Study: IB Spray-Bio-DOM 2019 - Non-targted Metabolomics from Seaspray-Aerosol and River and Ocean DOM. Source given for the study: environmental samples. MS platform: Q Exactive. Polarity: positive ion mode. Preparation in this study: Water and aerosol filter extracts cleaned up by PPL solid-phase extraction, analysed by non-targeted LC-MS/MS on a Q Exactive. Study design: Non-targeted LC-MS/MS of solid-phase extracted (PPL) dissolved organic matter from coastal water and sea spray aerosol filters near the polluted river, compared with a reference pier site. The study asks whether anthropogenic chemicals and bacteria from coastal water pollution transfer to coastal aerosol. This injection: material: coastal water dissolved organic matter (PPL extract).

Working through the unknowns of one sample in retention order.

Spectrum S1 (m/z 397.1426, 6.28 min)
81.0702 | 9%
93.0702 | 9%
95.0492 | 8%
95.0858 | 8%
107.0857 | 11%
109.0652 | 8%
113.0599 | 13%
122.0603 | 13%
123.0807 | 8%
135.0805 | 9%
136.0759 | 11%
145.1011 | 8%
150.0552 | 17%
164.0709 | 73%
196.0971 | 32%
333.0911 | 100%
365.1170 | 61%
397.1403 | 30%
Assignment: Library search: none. Formula candidates: C18H25N2O6S+ (score 0.20, explains 100%). Precursor loses CH4O to 365.1170. By mass alone: 136.0759 C8H10NO+, 122.0603 C7H8NO+, 113.0599 C6H9O2+.

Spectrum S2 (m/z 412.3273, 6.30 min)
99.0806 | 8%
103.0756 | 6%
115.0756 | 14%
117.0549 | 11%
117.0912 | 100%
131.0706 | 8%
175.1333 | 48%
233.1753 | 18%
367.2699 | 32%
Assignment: Fragment formulas: 175.1333 C9H19O3+, 117.0912 C6H13O2+. Ion formula probably C20H46NO7+.
Possible structures for C20H42O7 [M+NH4]+ (probability): CCOCC(C)OCC(C)OCC(C)OCC(C)OCC(C)OCC(C)O (32%) | CCOC(C)COC(C)COC(C)COC(C)COC(C)COC(C)CO (15%) | not listed (53%)

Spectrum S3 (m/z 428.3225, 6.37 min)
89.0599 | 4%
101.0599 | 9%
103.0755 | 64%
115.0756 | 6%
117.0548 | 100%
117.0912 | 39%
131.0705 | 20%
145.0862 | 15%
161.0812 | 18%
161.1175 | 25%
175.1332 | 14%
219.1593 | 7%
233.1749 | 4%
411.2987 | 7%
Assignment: Main product ions: 161.1175 C8H17O3+, 117.0912 C6H13O2+, 117.0548 C5H9O3+, 103.0755 C5H11O2+. Likely formula C20H42O8 ([M+NH4]+, ion C20H46NO8+).

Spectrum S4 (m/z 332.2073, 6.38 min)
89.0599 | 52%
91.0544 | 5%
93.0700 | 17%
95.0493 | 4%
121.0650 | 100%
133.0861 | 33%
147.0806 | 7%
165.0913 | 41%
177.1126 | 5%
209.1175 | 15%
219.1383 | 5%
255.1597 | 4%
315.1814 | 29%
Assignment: Main product ions: 121.0650 C8H9O+, 89.0599 C4H9O2+. [M+NH4]+ of C16H26O6, probably 2-[2-[2-[2-(2-phenoxyethoxy)ethoxy]ethoxy]ethoxy]ethanol, OCCOCCOCCOCCOCCOc1ccccc1.
Possible structures for C16H26O6 [M+NH4]+ (probability): 2-[2-[2-[2-(2-phenoxyethoxy)ethoxy]ethoxy]ethoxy]ethanol, OCCOCCOCCOCCOCCOc1ccccc1 (76%) | not listed (24%)

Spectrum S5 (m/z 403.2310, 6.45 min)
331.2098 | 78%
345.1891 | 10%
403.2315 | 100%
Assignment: Fragment formulas: 345.1891 C15H30NaO7+, 331.2098 C15H32NaO6+. Likely formula C18H36O8 ([M+Na]+, ion C18H36NaO8+).
Possible structures for C18H36O8 [M+Na]+ (probability): CCC(C)COCCOCCOCCOCCOCCOCCC(=O)O (27%) | CCCCCOCCOCCOCCOCCOCCOCCC(=O)O (22%) | CC(O)COC(C)COC(C)COC(C)COC(C)COCCC(=O)O (5%) | not listed (46%)

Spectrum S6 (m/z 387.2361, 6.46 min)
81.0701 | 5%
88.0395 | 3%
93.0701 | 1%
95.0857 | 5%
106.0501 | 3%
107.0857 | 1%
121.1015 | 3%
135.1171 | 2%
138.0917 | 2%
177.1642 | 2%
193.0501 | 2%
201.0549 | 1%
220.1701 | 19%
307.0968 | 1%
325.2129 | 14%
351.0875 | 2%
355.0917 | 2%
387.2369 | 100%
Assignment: Composition C18H36NaO7+; not identified further. This ion alone may not settle the call.

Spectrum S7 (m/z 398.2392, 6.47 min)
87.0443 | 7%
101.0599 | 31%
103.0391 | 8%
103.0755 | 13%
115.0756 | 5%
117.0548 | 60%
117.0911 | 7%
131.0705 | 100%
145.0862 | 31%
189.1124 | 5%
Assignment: Main product ions: 131.0705 C6H11O3+, 117.0548 C5H9O3+. Tentatively CCOC(=O)CCOCCOCCOCCOCCOCCC(=O)OC or a related isomer (C17H32O9, [M+NH4]+). Likely class: Carboxylic acids and derivatives.

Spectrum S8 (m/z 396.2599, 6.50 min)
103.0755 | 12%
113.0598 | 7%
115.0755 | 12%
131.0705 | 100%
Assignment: Peaks explained: 131.0705 C6H11O3+, 103.0755 C5H11O2+. Ion formula probably C18H38NO8+.
